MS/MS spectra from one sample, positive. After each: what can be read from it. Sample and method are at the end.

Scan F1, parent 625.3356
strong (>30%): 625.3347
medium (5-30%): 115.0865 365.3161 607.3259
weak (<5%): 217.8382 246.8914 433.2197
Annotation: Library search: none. Formula candidates: C35H46N4NaO5+, score 0.09. Precursor loses H2O to 607.3259. By mass alone: 115.0865 C5H11N2O+. Elutes at 10.6 min.

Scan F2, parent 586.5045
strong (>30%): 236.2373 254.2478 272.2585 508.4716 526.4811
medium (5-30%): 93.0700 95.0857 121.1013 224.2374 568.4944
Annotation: Ion C34H68NO6+, likely [M+H]+ of C34H67NO6; structure open. Estimated probability 0.86. Elutes at 11.3 min.
Fragment ions: 93.0700 = C7H9+; 95.0857 = C7H11+; 121.1013 = C9H13+; 224.2374 = C15H30N+; 236.2373 = C16H30N+; 254.2478 = C16H32NO+; 272.2585 = C16H34NO2+; 508.4716 = C32H62NO3+ loss of C2H6O3; 526.4811 = C32H64NO4+ loss of C2H4O2; 568.4944 = C34H66NO5+ loss of H2O

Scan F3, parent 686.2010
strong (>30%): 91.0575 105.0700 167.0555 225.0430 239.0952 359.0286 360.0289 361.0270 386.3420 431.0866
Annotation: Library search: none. No confident formula. By mass alone: 105.0700 C8H9+. Elutes at 11.5 min.

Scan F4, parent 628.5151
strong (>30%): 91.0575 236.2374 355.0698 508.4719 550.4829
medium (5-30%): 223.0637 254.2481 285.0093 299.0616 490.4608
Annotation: Ion formula probably C36H70NO7+. Estimated probability 0.81. Elutes at 11.6 min.
Fragment ions: 236.2374 = C16H30N+; 254.2481 = C16H32NO+; 490.4608 = C32H60NO2+; 508.4719 = C32H62NO3+; 550.4829 = C34H64NO4+ loss of C2H6O3

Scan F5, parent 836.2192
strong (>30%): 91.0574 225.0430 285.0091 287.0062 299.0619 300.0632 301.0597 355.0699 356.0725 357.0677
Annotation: Reads as siloxane background ion. Estimated probability 0.95. Elutes at 11.9 min.

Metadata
Instrument: Q Exactive
Run type: blank
Method: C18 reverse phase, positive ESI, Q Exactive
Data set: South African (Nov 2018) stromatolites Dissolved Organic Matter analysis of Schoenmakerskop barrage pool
